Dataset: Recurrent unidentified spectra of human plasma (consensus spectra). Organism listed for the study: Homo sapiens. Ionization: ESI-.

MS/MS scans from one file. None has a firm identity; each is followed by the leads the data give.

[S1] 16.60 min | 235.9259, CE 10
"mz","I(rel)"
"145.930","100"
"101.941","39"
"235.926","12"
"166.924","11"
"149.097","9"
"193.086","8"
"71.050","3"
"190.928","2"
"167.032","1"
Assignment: Likely inorganic or metal-containing ion. A better scan would help confirm this.

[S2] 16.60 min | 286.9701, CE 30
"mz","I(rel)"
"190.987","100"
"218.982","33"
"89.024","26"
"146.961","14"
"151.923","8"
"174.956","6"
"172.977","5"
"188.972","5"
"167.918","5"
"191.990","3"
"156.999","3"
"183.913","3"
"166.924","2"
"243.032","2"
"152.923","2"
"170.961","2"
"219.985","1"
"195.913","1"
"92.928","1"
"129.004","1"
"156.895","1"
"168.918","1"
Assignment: Likely inorganic or metal-containing ion.

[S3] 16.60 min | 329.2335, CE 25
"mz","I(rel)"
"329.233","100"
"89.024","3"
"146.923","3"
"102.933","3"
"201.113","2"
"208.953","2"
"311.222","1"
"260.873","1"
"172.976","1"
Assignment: Best ion formula, uncertain: C18H33O5-.

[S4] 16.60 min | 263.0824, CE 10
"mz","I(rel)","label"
"263.082","100","C16H11N2O2- precursor"
"235.087","3","C15H11N2O- (CO lost)"
"132.045","2","C8H6NO-"
"172.940","2",""
"194.924","1",""
"217.849","1",""
"148.918","1",""
Assignment: Ion C16H11N2O2-, likely [M-H]- of C16H12N2O2; structure open.
Structure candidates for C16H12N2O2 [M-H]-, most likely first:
8% Cc1cc(-c2ccc(N=C=O)c(C)c2)ccc1N=C=O
3% 3-(2-oxo-1,3-dihydroindol-3-yl)-1,3-dihydroindol-2-one, O=C1Nc2ccccc2C1C1C(=O)Nc2ccccc21
3% 1-hydroxy-3,5-diphenylpyrazin-2-one, O=c1c(-c2ccccc2)nc(-c2ccccc2)cn1O
86% other

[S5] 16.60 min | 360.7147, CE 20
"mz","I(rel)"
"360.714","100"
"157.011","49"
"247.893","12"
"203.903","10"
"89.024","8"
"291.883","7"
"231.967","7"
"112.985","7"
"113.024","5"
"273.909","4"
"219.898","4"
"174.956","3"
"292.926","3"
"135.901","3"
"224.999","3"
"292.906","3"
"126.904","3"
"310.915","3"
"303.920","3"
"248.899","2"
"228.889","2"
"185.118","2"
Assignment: Likely inorganic or metal-containing ion.

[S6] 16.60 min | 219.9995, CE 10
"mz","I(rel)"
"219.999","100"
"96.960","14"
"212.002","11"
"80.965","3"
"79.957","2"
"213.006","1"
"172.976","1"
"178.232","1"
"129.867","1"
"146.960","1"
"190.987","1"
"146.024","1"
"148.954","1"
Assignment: Likely inorganic or metal-containing ion.

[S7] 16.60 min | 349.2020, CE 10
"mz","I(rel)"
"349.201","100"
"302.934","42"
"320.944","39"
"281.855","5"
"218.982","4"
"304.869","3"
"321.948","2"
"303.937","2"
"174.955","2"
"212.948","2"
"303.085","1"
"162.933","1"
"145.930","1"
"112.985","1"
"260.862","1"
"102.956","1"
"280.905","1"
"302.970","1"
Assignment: Best ion formula, uncertain: C20H29O5-.

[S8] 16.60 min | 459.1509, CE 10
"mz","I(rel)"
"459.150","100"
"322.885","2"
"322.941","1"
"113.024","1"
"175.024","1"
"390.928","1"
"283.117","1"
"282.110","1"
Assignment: Best ion formula, uncertain: C20H27O12-.

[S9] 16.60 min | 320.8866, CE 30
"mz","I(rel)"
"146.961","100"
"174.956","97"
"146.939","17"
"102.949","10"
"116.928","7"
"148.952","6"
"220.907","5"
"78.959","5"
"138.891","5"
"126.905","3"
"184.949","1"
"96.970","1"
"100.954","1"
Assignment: Likely inorganic or metal-containing ion.

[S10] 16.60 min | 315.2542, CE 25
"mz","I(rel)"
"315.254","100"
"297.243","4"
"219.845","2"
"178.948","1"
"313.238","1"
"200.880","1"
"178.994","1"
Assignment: Ion C18H35O4-, likely [M-H]- of C18H36O4; structure open.

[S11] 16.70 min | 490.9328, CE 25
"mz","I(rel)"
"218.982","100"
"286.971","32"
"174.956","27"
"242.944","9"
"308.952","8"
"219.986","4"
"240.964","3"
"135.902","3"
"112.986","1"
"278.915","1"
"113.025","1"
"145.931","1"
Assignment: Likely inorganic or metal-containing ion.

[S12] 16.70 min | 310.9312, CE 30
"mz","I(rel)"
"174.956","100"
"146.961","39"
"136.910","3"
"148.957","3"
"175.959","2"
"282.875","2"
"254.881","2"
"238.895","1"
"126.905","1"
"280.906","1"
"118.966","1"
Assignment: Likely inorganic or metal-containing ion.

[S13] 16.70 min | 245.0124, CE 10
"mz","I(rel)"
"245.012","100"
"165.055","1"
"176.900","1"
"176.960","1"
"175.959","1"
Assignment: Ion C9H9O6S-, likely [M-H]- of C9H10O6S; structure open.

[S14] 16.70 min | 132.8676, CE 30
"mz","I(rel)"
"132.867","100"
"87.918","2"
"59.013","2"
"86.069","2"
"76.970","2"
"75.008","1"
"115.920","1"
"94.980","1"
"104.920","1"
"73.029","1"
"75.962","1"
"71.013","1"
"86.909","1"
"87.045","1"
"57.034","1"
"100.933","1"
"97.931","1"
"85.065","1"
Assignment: Not annotated.

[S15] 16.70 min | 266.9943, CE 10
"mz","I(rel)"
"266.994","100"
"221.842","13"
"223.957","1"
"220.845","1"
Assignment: Best ion formula, uncertain: C9H8NaO6S-. Another ion of the same compound would help confirm this.

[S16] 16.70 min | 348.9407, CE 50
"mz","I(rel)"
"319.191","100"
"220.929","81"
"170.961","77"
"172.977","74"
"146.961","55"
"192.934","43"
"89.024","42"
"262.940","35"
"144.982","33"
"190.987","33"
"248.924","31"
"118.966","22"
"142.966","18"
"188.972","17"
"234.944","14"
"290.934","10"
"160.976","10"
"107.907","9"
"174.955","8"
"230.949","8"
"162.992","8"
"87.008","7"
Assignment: Likely inorganic or metal-containing ion.

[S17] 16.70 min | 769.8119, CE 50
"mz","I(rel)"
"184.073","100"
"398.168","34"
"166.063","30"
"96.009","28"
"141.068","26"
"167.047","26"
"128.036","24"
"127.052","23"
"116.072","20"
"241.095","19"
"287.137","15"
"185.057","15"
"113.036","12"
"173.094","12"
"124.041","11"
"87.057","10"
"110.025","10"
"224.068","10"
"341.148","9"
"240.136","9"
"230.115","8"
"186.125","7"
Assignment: Fragments with one fitting formula: 124.041 C6H6NO2-, 110.025 C5H4NO2-, 96.009 C4H2NO2-, 87.057 C3H7N2O-.

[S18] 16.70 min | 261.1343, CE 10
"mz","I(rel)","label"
"261.134","100","C12H21O6- precursor"
"187.097","15","C9H15O4- (C3H6O2 lost)"
"125.097","7","C8H13O-"
"146.923","2",""
"192.928","2",""
"173.871","1",""
"188.100","1",""
"102.933","1",""
Assignment: Best ion formula, uncertain: C12H21O6-.

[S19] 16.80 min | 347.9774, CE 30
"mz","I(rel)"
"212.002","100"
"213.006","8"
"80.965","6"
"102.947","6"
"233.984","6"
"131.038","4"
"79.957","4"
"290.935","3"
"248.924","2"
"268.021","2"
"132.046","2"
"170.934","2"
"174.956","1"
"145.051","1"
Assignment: Formula candidates: C9H6N3O10S- (score 0.22, explains 65%).

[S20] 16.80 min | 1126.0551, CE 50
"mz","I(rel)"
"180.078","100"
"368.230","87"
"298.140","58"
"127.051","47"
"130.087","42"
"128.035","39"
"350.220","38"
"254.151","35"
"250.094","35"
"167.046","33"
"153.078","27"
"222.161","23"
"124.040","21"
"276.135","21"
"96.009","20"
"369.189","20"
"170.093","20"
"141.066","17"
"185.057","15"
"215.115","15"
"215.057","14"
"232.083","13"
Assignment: Fragments with one fitting formula: 170.093 C7H12N3O2-, 153.078 C6H9N4O-, 141.066 C6H9N2O2-, 130.087 C6H12NO2-, 128.035 C5H6NO3-, 127.051 C5H7N2O2-, 124.040 C6H6NO2-, 96.009 C4H2NO2-.

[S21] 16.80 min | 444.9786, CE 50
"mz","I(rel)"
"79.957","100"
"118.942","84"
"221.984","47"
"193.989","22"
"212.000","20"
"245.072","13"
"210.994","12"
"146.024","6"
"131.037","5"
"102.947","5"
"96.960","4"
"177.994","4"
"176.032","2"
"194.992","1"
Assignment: Likely inorganic or metal-containing ion. A better scan would help confirm this.

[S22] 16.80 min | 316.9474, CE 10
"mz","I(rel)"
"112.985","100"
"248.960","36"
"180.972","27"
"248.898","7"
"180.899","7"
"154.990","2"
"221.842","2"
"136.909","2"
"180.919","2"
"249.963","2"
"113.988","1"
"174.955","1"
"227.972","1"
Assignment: Probably not a sample metabolite as such: salt cluster ion, C5HO6F6Na2-.
